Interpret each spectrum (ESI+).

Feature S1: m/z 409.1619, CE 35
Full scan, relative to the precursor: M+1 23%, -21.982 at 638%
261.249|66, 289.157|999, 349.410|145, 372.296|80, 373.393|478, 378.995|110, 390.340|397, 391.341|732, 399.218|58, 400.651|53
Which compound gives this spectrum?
Ion formula probably C22H26NaO6+. Some main peaks are unassigned, so the spectrum may be mixed. RT = 72.4 min

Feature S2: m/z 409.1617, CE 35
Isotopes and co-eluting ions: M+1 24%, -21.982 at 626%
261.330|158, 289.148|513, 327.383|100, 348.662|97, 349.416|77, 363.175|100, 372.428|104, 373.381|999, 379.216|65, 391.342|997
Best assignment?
Ion formula probably C22H26NaO6+. Some main peaks are unassigned, so the spectrum may be mixed. RT = 72.4 min

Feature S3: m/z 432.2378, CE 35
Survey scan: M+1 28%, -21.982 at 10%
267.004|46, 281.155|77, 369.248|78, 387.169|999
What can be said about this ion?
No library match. Candidate ion formulas, none certain: C24H34NO6+ (55% of fragment height). RT = 72.5 min

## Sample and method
Listed for the study as a whole: Petroselinum crispum, blank sample
Mass spectrometer: LTQ-FT (Thermo Fisher Scientific)
Sample: cultivar: Paramount; treatment: cultivation shelf grown, 15N labeled; tissue: root
Study: LC-MS analysis of parsley
Accession: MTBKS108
